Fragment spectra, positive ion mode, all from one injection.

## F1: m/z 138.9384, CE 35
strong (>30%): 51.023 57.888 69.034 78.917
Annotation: Best ion formula, uncertain: C4HClNaS+. This scan alone may not settle the call. Much of the strong signal is not assigned to this ion. RT = 22.5 min

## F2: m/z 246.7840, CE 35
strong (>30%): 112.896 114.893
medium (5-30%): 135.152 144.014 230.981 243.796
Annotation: Reads as inorganic or metal-containing ion. Estimated probability 0.65. RT = 22.5 min

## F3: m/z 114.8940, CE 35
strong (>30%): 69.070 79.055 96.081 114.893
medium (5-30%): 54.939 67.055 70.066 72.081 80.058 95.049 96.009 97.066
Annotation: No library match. No formula scored well. RT = 22.5 min

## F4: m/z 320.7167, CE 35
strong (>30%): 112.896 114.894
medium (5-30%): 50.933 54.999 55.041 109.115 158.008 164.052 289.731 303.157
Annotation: Reads as inorganic or metal-containing ion. This scan alone may not settle the call. Estimated probability 0.78. RT = 22.6 min

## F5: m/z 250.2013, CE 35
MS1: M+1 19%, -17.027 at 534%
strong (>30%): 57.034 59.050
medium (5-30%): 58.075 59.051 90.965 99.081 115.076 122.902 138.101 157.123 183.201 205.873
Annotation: Best ion formula, uncertain: C12H28NO4+. Estimated probability 0.67. RT = 22.6 min.
Peaks:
  157.123 = C9H17O2+ (C3H11NO2 lost)
  115.076 = C6H11O2+
  99.081 = C6H11O+
  59.050 = C3H7O+
  57.034 = C3H5O+
Ranked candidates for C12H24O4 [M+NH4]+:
  C=CCOCC(C)OCC(C)OCC(C)O 31%
  2-[2-(2-prop-2-enoxypropoxy)propoxy]propan-1-ol, C=CCOC(C)COC(C)COC(C)CO 5%
  other 64%

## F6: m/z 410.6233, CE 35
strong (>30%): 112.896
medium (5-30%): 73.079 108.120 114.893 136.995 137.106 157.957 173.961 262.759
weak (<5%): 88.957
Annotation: Reads as inorganic or metal-containing ion. This scan alone may not settle the call. Estimated probability 0.78. RT = 22.6 min

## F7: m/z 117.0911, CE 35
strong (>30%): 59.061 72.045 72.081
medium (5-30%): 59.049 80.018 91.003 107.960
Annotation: Best ion formula, uncertain: C6H13O2+. May be an in-source fragment. Much of the strong signal is not assigned to this ion. The spectrum may be mixed. RT = 22.6 min

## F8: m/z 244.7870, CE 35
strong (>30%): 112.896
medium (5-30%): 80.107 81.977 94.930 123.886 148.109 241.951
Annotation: Reads as inorganic or metal-containing ion. This scan alone may not settle the call. Estimated probability 0.78. RT = 22.6 min

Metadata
Source: Vibrio cholerae
Instrument: Thermo Fusion Orbitrap
Sample metadata: method: hilic pos; strain: N16961 background; material: bacterial cells; factor: mutanat; sample source: Bacterial origin
Study: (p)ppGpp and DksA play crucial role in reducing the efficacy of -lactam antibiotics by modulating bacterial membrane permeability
